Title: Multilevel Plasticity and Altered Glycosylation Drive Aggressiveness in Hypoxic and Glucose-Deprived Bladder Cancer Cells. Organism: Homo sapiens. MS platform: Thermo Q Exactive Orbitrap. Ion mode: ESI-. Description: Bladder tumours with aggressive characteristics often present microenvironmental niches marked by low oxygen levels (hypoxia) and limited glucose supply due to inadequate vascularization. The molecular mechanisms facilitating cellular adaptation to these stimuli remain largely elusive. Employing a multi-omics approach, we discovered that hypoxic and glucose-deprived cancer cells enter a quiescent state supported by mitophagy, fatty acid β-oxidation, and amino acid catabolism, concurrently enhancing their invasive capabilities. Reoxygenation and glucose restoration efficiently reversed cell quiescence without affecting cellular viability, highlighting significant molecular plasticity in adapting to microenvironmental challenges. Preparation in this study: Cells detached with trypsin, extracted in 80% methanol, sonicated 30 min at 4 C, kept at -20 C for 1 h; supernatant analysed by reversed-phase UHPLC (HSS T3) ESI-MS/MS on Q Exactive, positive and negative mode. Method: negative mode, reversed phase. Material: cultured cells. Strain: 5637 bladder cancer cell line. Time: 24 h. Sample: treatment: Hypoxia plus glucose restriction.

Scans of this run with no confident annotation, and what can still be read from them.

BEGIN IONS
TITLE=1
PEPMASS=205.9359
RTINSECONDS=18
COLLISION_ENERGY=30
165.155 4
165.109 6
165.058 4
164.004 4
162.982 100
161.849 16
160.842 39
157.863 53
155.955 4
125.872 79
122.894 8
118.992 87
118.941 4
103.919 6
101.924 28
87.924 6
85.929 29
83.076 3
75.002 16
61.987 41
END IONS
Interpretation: Likely inorganic or metal-containing ion. The spectrum may be mixed.

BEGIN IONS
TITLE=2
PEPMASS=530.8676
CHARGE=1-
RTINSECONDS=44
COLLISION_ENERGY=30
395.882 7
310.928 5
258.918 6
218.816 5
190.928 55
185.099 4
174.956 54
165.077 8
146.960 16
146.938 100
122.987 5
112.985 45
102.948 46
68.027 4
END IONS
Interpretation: Likely inorganic or metal-containing ion.

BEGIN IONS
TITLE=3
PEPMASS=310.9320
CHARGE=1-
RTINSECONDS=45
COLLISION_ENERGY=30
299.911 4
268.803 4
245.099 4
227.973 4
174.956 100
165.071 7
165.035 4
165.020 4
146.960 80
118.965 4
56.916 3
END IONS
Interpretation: Likely inorganic or metal-containing ion.

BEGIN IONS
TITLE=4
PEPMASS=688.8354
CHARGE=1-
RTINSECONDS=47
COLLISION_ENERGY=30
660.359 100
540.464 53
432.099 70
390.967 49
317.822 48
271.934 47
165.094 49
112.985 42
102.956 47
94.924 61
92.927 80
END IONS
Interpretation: Likely inorganic or metal-containing ion.

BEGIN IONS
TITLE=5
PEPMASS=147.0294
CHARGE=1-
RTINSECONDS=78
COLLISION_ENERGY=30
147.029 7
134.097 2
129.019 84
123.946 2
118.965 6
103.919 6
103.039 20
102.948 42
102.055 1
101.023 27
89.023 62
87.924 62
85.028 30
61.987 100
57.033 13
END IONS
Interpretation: The ion is C5H7O5-. The spectrum may be mixed.

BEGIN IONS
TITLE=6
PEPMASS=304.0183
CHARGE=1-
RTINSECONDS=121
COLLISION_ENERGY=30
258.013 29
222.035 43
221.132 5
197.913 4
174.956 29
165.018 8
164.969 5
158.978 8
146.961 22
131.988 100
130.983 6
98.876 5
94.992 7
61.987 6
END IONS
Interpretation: Likely inorganic or metal-containing ion.

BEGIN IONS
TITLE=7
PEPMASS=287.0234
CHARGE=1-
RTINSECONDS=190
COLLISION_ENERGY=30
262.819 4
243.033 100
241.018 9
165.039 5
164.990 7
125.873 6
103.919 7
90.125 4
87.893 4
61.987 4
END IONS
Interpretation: Ranked ion formulas (unconfirmed): C11H11O7S- (49% of fragment height). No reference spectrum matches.

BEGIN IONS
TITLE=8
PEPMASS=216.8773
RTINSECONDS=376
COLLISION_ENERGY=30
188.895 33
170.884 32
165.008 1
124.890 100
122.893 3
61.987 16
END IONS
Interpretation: Likely inorganic or metal-containing ion.

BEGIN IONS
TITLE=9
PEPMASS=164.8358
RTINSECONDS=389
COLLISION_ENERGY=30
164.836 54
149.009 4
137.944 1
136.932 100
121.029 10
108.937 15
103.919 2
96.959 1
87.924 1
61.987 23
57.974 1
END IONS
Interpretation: Likely inorganic or metal-containing ion. The spectrum may be mixed.

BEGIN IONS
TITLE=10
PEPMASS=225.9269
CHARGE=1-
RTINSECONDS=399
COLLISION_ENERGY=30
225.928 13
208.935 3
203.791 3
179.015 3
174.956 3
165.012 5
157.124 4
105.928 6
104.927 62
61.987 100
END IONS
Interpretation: Likely inorganic or metal-containing ion.

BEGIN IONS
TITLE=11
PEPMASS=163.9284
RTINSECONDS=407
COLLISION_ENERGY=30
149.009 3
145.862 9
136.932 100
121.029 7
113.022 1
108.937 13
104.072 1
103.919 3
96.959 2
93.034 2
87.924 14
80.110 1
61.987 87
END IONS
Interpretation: Likely inorganic or metal-containing ion.

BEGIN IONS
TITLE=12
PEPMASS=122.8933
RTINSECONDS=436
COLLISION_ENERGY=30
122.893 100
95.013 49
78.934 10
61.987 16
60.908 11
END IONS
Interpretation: Likely inorganic or metal-containing ion.

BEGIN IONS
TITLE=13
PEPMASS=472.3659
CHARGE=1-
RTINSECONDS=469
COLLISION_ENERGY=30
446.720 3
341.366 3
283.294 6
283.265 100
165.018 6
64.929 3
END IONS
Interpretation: Ranked ion formulas (unconfirmed): C26H50NO6- (58% of fragment height). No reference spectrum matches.

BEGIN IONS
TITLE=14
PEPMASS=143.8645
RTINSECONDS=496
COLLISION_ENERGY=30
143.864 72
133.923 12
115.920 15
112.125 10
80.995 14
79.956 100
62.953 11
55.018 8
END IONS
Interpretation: Likely inorganic or metal-containing ion. A better scan would help confirm this. The spectrum may be mixed.

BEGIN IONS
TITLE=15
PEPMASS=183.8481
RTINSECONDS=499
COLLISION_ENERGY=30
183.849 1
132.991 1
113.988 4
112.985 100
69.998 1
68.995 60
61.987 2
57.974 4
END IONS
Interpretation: Likely inorganic or metal-containing ion. The spectrum may be mixed.

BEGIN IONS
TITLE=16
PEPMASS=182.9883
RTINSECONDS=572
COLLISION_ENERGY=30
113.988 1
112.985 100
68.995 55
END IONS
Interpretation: Tentative composition C3HF6O2-.

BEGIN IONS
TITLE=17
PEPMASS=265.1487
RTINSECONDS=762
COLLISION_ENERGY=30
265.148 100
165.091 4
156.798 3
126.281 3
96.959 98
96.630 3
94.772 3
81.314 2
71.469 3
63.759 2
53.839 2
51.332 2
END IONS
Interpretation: The ion is C12H25O4S-. A better scan would help confirm this.

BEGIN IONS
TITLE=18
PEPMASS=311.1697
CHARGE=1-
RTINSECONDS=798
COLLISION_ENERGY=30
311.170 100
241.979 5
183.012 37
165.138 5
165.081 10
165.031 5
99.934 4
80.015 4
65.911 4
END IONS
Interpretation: Ranked ion formulas (unconfirmed): C17H27O3S- (28% of fragment height). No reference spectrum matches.

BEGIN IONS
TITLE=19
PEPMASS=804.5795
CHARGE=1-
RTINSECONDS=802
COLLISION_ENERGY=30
788.086 8
660.293 10
479.158 9
432.079 7
281.250 100 C18H33O2-
271.246 6
255.234 84 C16H31O2-
165.846 6
165.078 15 C6H13O5-
165.054 9
65.898 5
62.001 6
END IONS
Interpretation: Tentatively the lipid PC 34:1 (C42H82NO8P, [M+HCOO]-).

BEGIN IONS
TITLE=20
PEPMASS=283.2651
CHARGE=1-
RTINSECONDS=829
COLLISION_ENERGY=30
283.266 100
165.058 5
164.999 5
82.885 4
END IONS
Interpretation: Tentative composition C18H35O2-.

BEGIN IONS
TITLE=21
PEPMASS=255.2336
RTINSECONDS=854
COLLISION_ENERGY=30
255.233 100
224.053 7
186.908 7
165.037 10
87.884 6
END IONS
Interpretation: Tentative composition C16H31O2-. Possibly formed in the source.

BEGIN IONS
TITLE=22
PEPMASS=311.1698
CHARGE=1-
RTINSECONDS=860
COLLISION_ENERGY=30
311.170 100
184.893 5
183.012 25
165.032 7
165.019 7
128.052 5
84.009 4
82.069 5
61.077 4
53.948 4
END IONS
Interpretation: Ranked ion formulas (unconfirmed): C17H27O3S- (22% of fragment height). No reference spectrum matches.
